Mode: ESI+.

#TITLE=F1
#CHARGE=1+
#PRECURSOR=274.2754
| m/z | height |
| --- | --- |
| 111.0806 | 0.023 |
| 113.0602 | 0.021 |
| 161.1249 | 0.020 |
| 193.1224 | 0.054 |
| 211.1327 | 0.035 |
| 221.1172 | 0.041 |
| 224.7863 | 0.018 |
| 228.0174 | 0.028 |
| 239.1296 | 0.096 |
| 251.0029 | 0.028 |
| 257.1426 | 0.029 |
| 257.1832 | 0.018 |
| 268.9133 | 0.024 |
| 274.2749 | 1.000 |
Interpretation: Best ion formula, uncertain: C16H36NO2+. The spectrum may be mixed. tR 1385 s. CE 25.

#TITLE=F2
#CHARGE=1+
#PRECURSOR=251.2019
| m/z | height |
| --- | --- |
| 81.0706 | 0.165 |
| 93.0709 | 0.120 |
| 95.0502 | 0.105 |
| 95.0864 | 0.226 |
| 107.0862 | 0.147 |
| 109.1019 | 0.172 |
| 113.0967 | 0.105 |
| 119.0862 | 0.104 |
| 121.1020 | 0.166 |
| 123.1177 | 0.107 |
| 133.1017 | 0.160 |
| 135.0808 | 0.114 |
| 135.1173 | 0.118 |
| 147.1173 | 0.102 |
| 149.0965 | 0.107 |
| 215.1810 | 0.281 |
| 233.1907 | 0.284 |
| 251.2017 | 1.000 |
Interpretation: Ion formula C16H27O2+; adduct and structure open. tR 1385 s. CE 25.
Peak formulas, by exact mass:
251.2017 C16H27O2+ (precursor)
215.1810 C16H23+
149.0965 C10H13O+
147.1173 C11H15+
135.1173 C10H15+
135.0808 C9H11O+
133.1017 C10H13+
123.1177 C9H15+
121.1020 C9H13+
119.0862 C9H11+
113.0967 C7H13O+
109.1019 C8H13+
107.0862 C8H11+
95.0864 C7H11+
95.0502 C6H7O+
93.0709 C7H9+
81.0706 C6H9+

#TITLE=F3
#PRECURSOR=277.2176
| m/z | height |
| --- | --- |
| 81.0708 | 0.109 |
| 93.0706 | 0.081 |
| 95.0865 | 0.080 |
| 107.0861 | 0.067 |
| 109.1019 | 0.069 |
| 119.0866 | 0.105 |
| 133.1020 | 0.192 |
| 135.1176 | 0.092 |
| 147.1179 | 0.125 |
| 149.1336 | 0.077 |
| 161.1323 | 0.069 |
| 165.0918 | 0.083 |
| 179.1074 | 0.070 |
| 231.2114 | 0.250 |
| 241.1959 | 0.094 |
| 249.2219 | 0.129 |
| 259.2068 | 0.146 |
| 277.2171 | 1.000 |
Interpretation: Ion formula C18H29O2+; adduct and structure open. tR 1385 s. CE 25.
Peak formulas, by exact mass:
277.2171 C18H29O2+ (precursor)
259.2068 C18H27O+
179.1074 C11H15O2+
165.0918 C10H13O2+
149.1336 C11H17+
147.1179 C11H15+
135.1176 C10H15+
133.1020 C10H13+
119.0866 C9H11+
109.1019 C8H13+
107.0861 C8H11+
95.0865 C7H11+
93.0706 C7H9+
81.0708 C6H9+

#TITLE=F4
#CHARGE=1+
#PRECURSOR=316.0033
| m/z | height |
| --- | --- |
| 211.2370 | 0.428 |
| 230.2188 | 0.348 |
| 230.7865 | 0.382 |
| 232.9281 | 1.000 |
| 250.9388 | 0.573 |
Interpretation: Likely inorganic or metal-containing ion. tR 1387 s. CE 25.

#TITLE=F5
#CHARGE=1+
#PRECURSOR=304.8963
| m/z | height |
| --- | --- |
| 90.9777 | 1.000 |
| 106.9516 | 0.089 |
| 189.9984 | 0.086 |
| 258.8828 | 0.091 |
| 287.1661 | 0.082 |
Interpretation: Likely inorganic or metal-containing ion. tR 1384 s. CE 25.

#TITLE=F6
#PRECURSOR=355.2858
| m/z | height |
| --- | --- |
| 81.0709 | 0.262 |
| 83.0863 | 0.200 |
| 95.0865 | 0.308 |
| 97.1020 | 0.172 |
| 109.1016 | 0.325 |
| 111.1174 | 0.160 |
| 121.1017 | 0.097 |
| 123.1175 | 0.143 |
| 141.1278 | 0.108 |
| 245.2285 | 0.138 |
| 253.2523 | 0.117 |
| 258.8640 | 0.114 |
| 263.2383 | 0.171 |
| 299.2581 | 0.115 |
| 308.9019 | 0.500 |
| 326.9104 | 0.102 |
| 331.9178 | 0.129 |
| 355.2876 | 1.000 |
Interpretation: Ion formula C21H39O4+; adduct and structure open. Possibly formed in the source. tR 1386 s. CE 25.
Peak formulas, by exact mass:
355.2876 C21H39O4+ (precursor)
263.2383 C18H31O+
245.2285 C18H29+
141.1278 C9H17O+
123.1175 C9H15+
121.1017 C9H13+
111.1174 C8H15+
109.1016 C8H13+
97.1020 C7H13+
95.0865 C7H11+
83.0863 C6H11+
81.0709 C6H9+

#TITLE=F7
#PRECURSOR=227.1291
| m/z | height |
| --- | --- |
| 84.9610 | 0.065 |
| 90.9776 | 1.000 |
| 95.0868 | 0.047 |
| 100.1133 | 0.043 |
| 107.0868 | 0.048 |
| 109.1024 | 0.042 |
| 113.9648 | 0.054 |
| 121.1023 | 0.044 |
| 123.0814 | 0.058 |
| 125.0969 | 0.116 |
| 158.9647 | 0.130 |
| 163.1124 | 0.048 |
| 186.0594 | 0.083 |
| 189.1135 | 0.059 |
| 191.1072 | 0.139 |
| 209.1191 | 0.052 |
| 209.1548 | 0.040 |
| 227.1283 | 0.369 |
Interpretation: Best ion formula, uncertain: C12H19O4+. Possibly formed in the source. Some main peaks are unassigned, so the spectrum may be mixed. The spectrum may be mixed. tR 1386 s. CE 25.

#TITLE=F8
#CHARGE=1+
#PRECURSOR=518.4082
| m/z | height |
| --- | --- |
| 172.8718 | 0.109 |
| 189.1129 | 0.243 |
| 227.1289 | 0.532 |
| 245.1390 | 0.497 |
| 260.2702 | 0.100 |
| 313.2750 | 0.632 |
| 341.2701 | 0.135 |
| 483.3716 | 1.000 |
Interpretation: Best ion formula, uncertain: C28H56NO7+. tR 1386 s. CE 25.
Peak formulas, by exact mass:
483.3716 C28H51O6+
341.2701 C20H37O4+
313.2750 C19H37O3+
227.1289 C12H19O4+
189.1129 C9H17O4+

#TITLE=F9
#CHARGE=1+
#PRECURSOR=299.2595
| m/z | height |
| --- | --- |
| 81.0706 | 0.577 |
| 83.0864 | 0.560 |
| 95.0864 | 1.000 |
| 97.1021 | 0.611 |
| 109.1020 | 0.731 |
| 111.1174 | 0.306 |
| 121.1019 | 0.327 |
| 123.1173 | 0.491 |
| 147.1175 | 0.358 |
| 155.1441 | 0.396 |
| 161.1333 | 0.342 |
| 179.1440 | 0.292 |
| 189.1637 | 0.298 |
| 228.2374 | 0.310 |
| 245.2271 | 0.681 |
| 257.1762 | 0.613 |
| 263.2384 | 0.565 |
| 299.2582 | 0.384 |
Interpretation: C18H35O3+; most likely C18H34O3 as [M+H]+. No structure assigned. The spectrum may be mixed. tR 1386 s. CE 25.
Chance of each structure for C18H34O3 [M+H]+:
7% FA 18:1+1O, CCCCCCCCC1OC1CCCCCCCC(=O)O
5% 10-Oxooctadecanoic acid, CCCCCCCCC(=O)CCCCCCCCC(=O)O
4% 12-Oxooctadecanoic acid, CCCCCCC(=O)CCCCCCCCCCC(=O)O
84% not listed
Peak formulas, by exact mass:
299.2582 C18H35O3+ (precursor)
263.2384 C18H31O+
161.1333 C12H17+
155.1441 C10H19O+
147.1175 C11H15+
123.1173 C9H15+
121.1019 C9H13+
111.1174 C8H15+
109.1020 C8H13+
97.1021 C7H13+
95.0864 C7H11+
83.0864 C6H11+
81.0706 C6H9+

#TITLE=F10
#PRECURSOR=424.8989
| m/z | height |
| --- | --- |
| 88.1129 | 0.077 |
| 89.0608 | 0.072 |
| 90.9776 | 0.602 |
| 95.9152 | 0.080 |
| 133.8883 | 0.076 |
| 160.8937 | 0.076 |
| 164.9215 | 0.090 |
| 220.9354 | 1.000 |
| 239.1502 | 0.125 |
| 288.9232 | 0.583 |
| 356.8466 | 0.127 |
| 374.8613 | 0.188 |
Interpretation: Small ions: 89.0608 C4H9O2+, 88.1129 C5H14N+. tR 1386 s. CE 25.

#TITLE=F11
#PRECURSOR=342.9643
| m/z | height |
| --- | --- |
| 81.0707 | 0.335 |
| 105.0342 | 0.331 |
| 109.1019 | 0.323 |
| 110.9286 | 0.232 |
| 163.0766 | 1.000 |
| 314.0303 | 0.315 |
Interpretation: Small ions: 109.1019 C8H13+, 81.0707 C6H9+. The spectrum may be mixed. tR 1385 s. CE 25.

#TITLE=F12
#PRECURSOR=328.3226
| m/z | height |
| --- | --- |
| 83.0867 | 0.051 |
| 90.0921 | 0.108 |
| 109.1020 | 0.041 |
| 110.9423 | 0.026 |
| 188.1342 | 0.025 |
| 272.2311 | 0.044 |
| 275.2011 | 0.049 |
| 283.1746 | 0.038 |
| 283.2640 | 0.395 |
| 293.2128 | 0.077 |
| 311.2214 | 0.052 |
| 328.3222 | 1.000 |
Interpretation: Ion formula C20H42NO2+; adduct and structure open. The spectrum may be mixed. tR 1387 s. CE 25.

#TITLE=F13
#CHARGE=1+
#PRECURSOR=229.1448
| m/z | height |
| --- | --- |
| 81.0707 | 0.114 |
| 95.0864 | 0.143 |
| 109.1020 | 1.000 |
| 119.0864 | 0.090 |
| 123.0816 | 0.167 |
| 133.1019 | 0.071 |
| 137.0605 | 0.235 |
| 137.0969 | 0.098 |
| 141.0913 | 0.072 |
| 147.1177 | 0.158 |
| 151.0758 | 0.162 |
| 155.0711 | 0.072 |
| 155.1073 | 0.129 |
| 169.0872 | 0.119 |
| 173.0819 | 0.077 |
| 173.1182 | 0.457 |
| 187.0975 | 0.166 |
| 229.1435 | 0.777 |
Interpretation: Tentative formulas, best first: C12H21O4+ (score 0.75, explains 82%). Top candidate: [M+H]+ of C12H20O4. Assuming C12H21O4+: assigned ions: 187.0975 C9H15O4+, 173.1182 C9H17O3+, 173.0819 C8H13O4+, 169.0872 C9H13O3+, 155.1073 C9H15O2+, 155.0711 C8H11O3+, 151.0758 C9H11O2+, 147.1177 C11H15+, 141.0913 C8H13O2+, 137.0969 C9H13O+, 133.1019 C10H13+, 123.0816 C8H11O+, 119.0864 C9H11+, 109.1020 C8H13+, 95.0864 C7H11+, 81.0707 C6H9+. Neutral losses: C3H6 to 187.0975. tR 1387 s. CE 25.

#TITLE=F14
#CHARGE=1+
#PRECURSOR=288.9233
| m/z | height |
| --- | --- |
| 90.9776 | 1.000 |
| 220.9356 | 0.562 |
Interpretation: Likely inorganic or metal-containing ion. tR 1386 s. CE 25.

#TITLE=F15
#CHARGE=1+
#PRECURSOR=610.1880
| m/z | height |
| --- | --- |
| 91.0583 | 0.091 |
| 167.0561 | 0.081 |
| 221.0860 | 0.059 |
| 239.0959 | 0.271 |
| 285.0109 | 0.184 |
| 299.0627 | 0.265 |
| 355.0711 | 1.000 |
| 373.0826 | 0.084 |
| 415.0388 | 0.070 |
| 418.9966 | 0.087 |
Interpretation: Likely siloxane background ion. tR 1384 s. CE 25.

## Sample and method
Organism or sample type: Mus musculus
Acquired on: Thermo Q Exactive Plus Orbitrap
Time: 16 weeks
Genotype: wild type
Method: positive mode, reversed phase C18
Treatment: high-fat diet
Material: liver
Run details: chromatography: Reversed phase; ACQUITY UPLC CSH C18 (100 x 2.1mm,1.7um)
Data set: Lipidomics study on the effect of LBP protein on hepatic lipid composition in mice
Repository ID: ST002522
